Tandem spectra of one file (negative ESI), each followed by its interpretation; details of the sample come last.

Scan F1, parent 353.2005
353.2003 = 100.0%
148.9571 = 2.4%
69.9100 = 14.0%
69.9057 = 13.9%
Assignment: Ion formula C16H33O6S-; adduct and structure open. Another ion of the same compound would help confirm this. Observed at 106 s. Energy setting: 21.5.

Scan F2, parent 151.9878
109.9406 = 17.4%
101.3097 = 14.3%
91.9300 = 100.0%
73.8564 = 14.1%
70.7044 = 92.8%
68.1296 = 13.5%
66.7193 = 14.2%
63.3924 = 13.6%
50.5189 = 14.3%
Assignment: Reads as inorganic or metal-containing ion. This scan alone may not settle the call. Confidence 0.78. Observed at 107 s. Energy setting: 21.5.

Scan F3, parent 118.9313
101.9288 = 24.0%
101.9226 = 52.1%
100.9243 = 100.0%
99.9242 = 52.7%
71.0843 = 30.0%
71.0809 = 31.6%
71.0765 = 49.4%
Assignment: Reads as inorganic or metal-containing ion. Confidence 0.80. The spectrum may be mixed. Observed at 107 s. Energy setting: 21.5.

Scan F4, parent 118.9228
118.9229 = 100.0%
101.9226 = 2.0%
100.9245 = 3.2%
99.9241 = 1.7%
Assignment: Reads as inorganic or metal-containing ion. Confidence 0.80. Observed at 107 s. Energy setting: 21.5.

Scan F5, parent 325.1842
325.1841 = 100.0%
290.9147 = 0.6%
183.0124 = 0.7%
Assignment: Ion C18H29O3S-, likely [M-H]- of C18H30O3S; structure open. Likely class: Benzene and substituted derivatives. This scan alone may not settle the call. Confidence 0.91. Observed at 108 s. Energy setting: 21.5.
Candidates for C18H30O3S [M-H]-, with the chance of each: 4-dodecan-3-ylbenzenesulfonic acid, CCCCCCCCCC(CC)c1ccc(S(=O)(=O)O)cc1 (15%); Dodecylbenzenesulfonic acid, CCCCCCCCCCCCc1ccc(S(=O)(=O)O)cc1 (9%); 2-dodecylbenzenesulfonic acid, CCCCCCCCCCCCc1ccccc1S(=O)(=O)O (7%); 4-dodecan-5-ylbenzenesulfonic acid, CCCCCCCC(CCCC)c1ccc(S(=O)(=O)O)cc1 (6%); 4-dodecan-6-ylbenzenesulfonic acid, CCCCCCC(CCCCC)c1ccc(S(=O)(=O)O)cc1 (5%); something else (58%)
Assigned peaks: 183.0124 = C8H7O3S-; 325.1841 = C18H29O3S- precursor

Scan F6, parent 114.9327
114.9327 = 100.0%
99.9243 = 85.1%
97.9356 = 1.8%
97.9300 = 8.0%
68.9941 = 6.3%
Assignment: Reads as inorganic or metal-containing ion. This scan alone may not settle the call. Confidence 0.78. Observed at 108 s. Energy setting: 21.5.

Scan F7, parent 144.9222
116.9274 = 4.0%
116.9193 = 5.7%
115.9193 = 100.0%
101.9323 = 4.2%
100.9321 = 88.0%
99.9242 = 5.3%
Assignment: Reads as inorganic or metal-containing ion. Confidence 0.80. Observed at 109 s. Energy setting: 21.5.

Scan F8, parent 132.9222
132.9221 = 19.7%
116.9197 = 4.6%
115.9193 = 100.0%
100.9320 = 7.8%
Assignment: Reads as inorganic or metal-containing ion. This scan alone may not settle the call. Confidence 0.77. Observed at 109 s. Energy setting: 21.5.

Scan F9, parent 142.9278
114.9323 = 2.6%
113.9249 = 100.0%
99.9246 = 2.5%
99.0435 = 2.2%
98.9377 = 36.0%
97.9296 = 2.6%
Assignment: Reads as inorganic or metal-containing ion. This scan alone may not settle the call. Confidence 0.78. Observed at 110 s. Energy setting: 21.5.

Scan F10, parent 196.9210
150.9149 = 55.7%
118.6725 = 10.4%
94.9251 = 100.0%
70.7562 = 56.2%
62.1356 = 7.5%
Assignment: Reads as inorganic or metal-containing ion. This scan alone may not settle the call. Confidence 0.78. Observed at 110 s. Energy setting: 21.5.

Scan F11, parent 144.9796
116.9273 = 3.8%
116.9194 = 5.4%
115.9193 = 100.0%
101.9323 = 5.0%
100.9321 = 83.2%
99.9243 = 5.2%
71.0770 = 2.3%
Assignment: Reads as inorganic or metal-containing ion. Confidence 0.80. The spectrum may be mixed. Observed at 110 s. Energy setting: 21.5.

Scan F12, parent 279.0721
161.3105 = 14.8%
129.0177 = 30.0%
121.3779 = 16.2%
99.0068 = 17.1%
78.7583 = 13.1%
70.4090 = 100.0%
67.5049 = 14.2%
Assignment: Best ion formula, uncertain: C10H15O9-. This scan alone may not settle the call. Much of the strong signal is not assigned to this ion. Observed at 112 s. Energy setting: 21.5.

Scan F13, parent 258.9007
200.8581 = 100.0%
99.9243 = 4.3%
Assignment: Reads as inorganic or metal-containing ion. This scan alone may not settle the call. Confidence 0.78. Observed at 112 s. Energy setting: 21.5.

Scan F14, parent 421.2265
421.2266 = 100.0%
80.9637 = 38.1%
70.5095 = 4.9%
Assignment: Ion formula C20H37O7S-; adduct and structure open. This scan alone may not settle the call. Observed at 112 s. Energy setting: 21.5.

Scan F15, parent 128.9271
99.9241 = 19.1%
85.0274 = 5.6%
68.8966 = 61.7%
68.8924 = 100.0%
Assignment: Reads as inorganic or metal-containing ion. Confidence 0.80. The spectrum may be mixed. Observed at 113 s. Energy setting: 21.5.

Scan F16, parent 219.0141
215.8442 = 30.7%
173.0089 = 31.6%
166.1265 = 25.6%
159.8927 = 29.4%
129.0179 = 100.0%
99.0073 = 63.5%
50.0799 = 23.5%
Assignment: Best ion formula, uncertain: C7H7O8-. This scan alone may not settle the call. Observed at 114 s. Energy setting: 21.5.

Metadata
Organism: Solanum lycopersicum
Instrument: Thermo Q Exactive Plus Orbitrap
Run details: extract: isopropanol/chloroform/methanol lipid extraction; material: roots; treatment: control (no waterlogging); method: C30 reversed phase, negative mode; strain: Moneymaker; chromatography: Reversed phase; Thermo Accucore C30 (150 x 2.1mm,2.6um)
Study: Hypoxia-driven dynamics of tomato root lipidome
